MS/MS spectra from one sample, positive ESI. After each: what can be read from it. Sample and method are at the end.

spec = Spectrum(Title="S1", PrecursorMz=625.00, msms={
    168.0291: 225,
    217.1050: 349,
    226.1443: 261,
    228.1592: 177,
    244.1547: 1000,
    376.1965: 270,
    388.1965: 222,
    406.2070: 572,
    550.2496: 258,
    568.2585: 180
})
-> Reads as inorganic or metal-containing ion. This scan alone may not settle the call. Retention time: 146 s.

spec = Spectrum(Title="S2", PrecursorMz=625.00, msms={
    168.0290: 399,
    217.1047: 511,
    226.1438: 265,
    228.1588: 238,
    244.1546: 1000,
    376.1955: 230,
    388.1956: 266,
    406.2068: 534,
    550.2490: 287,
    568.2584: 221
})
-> Reads as inorganic or metal-containing ion. This scan alone may not settle the call. Retention time: 147 s.

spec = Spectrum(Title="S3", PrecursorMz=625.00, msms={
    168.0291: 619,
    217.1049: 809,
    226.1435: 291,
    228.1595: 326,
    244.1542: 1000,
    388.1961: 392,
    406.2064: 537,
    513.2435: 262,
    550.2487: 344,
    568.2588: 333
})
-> Reads as inorganic or metal-containing ion. This scan alone may not settle the call. Retention time: 147 s.

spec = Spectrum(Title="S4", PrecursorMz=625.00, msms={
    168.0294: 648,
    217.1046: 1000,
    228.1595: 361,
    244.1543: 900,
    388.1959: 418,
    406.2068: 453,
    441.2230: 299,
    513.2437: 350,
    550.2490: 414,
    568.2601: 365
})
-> Reads as inorganic or metal-containing ion. This scan alone may not settle the call. Retention time: 147 s.

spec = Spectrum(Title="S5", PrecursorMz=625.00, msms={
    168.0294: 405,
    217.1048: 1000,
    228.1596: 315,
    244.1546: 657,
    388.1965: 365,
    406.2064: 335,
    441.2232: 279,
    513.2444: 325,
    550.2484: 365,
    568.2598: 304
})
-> Reads as inorganic or metal-containing ion. This scan alone may not settle the call. Retention time: 147 s.

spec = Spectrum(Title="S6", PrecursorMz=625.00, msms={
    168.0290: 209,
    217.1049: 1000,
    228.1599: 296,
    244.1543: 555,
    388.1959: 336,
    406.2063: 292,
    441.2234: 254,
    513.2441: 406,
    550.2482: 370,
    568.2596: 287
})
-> Reads as inorganic or metal-containing ion. This scan alone may not settle the call. Retention time: 148 s.

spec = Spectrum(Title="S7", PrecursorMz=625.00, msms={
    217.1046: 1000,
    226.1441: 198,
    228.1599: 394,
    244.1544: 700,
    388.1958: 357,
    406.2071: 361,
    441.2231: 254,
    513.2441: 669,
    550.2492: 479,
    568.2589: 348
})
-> Reads as inorganic or metal-containing ion. This scan alone may not settle the call. Retention time: 148 s.

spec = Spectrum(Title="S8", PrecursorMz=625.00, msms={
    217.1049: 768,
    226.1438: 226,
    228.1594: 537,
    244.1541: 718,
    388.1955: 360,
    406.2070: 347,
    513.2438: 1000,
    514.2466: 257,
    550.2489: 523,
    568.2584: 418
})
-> Reads as inorganic or metal-containing ion. This scan alone may not settle the call. Retention time: 148 s.

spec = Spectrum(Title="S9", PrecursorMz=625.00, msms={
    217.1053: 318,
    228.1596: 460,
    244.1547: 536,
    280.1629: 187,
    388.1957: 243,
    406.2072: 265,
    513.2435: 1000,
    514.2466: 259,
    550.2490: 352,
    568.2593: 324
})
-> Reads as inorganic or metal-containing ion. This scan alone may not settle the call. Retention time: 148 s.

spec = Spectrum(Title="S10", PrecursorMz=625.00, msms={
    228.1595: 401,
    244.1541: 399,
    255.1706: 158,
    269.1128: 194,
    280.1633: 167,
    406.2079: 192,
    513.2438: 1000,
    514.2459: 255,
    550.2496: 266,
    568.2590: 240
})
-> Reads as inorganic or metal-containing ion. This scan alone may not settle the call. Retention time: 149 s.

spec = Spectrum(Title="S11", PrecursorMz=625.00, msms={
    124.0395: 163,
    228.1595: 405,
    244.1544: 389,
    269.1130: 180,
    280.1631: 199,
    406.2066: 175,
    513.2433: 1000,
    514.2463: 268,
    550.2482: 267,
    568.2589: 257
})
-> Reads as inorganic or metal-containing ion. This scan alone may not settle the call. Retention time: 149 s.

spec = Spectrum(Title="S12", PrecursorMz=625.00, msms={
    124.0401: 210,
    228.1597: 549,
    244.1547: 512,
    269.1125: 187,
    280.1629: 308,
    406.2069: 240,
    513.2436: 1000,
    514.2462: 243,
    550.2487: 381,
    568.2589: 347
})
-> Reads as inorganic or metal-containing ion. This scan alone may not settle the call. Retention time: 149 s.

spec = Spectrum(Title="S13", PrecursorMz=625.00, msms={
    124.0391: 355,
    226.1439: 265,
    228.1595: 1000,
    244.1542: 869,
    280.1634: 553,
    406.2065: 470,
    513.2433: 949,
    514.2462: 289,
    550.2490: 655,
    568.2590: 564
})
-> Reads as inorganic or metal-containing ion. This scan alone may not settle the call. Retention time: 150 s.

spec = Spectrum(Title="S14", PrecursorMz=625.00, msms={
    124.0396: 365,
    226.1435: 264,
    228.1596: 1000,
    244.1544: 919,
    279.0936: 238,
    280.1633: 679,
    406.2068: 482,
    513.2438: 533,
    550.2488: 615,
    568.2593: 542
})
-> Reads as inorganic or metal-containing ion. This scan alone may not settle the call. Retention time: 150 s.

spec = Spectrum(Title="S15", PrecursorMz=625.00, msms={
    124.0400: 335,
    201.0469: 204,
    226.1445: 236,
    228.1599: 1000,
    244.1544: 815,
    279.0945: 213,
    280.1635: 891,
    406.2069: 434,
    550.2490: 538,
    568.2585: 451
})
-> Reads as inorganic or metal-containing ion. This scan alone may not settle the call. Retention time: 150 s.

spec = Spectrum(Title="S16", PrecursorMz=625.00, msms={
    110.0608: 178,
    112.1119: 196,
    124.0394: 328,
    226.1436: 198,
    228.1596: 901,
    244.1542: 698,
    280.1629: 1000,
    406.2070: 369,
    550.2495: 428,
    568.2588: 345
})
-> Reads as inorganic or metal-containing ion. This scan alone may not settle the call. Retention time: 150 s.

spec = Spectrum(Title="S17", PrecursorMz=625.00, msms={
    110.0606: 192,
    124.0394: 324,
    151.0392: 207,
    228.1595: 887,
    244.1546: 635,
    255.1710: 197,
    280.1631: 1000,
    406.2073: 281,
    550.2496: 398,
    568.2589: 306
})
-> Reads as inorganic or metal-containing ion. This scan alone may not settle the call. Retention time: 151 s.

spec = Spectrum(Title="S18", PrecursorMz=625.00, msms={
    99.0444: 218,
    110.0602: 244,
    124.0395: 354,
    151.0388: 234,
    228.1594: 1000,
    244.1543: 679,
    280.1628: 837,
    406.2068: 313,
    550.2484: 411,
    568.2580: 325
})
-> Reads as inorganic or metal-containing ion. This scan alone may not settle the call. Retention time: 151 s.

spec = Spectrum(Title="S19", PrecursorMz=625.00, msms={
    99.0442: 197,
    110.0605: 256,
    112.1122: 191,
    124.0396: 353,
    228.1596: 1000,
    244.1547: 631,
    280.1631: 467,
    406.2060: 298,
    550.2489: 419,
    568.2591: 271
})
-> Reads as inorganic or metal-containing ion. This scan alone may not settle the call. Retention time: 151 s.

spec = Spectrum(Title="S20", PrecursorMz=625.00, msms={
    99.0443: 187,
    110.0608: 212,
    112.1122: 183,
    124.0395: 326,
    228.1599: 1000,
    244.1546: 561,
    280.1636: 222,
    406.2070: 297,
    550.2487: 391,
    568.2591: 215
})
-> Reads as inorganic or metal-containing ion. This scan alone may not settle the call. Retention time: 152 s.

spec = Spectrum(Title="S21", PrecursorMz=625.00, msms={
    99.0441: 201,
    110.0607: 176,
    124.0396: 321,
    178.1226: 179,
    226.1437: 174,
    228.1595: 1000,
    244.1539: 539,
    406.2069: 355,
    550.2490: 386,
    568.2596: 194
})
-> Reads as inorganic or metal-containing ion. This scan alone may not settle the call. Retention time: 152 s.

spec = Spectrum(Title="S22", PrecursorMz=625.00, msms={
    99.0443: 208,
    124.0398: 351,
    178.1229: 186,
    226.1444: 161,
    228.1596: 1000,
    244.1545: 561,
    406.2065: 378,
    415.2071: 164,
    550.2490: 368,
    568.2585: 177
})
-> Reads as inorganic or metal-containing ion. This scan alone may not settle the call. Retention time: 152 s.

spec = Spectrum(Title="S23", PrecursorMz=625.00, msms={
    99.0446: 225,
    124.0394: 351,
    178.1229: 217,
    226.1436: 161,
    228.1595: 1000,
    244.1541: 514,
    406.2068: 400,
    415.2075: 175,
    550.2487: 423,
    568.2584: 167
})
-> Reads as inorganic or metal-containing ion. This scan alone may not settle the call. Retention time: 152 s.

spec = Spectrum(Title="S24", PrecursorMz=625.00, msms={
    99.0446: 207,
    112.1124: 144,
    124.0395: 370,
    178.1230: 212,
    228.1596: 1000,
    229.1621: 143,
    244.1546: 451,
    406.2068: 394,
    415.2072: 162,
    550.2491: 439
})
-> Reads as inorganic or metal-containing ion. This scan alone may not settle the call. Retention time: 153 s.

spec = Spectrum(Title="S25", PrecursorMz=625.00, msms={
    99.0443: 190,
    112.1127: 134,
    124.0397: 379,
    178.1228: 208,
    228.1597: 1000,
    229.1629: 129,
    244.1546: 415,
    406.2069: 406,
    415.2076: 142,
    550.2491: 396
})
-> Reads as inorganic or metal-containing ion. This scan alone may not settle the call. Retention time: 153 s.

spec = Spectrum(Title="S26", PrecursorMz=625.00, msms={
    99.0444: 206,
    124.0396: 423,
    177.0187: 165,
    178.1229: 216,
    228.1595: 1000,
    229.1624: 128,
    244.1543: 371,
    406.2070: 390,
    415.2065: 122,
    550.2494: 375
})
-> Reads as inorganic or metal-containing ion. This scan alone may not settle the call. Retention time: 153 s.

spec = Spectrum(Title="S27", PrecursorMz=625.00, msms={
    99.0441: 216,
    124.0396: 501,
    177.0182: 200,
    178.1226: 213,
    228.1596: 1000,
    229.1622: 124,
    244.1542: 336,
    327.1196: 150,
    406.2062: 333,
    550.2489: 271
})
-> Reads as inorganic or metal-containing ion. This scan alone may not settle the call. Retention time: 153 s.

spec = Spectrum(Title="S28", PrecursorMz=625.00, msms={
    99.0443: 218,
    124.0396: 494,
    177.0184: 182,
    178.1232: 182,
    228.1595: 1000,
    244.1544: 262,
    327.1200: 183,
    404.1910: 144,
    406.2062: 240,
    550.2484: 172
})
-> Reads as inorganic or metal-containing ion. This scan alone may not settle the call. Retention time: 154 s.

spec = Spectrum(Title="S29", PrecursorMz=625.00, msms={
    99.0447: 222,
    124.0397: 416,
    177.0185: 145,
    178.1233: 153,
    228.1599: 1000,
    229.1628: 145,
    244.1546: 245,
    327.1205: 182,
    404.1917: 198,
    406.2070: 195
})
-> Reads as inorganic or metal-containing ion. This scan alone may not settle the call. Retention time: 154 s.

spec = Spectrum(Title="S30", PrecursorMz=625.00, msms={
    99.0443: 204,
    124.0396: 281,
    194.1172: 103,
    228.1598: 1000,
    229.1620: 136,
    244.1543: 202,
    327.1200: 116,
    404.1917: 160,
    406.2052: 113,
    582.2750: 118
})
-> Reads as inorganic or metal-containing ion. This scan alone may not settle the call. Retention time: 154 s.

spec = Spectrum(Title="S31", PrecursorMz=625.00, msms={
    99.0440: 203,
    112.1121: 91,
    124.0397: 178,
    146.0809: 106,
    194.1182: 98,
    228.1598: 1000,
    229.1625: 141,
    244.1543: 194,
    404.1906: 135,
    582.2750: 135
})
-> Reads as inorganic or metal-containing ion. This scan alone may not settle the call. Retention time: 155 s.

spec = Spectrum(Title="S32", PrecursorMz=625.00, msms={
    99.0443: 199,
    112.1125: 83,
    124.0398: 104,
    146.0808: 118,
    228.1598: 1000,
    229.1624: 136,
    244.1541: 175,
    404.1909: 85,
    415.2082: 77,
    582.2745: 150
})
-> Reads as inorganic or metal-containing ion. This scan alone may not settle the call. Retention time: 155 s.

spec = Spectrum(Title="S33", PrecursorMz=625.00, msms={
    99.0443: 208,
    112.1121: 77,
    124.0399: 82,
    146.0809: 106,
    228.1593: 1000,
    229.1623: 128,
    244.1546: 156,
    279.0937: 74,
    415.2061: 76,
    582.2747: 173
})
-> Reads as inorganic or metal-containing ion. This scan alone may not settle the call. Retention time: 155 s.

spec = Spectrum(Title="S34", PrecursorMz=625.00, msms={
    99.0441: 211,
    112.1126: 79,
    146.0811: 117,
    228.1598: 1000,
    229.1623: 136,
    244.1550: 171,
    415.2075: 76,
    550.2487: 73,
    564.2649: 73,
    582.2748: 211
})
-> Reads as inorganic or metal-containing ion. This scan alone may not settle the call. Retention time: 155 s.

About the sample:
Source given for the study: cover crops
Study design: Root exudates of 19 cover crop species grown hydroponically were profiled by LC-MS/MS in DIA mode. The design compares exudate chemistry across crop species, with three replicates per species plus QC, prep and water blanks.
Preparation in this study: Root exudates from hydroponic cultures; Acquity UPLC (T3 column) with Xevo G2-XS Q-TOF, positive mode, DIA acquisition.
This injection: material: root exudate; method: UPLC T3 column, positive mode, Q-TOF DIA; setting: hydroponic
Dataset: CoverCrop RootExudates LCMS/MS DIA
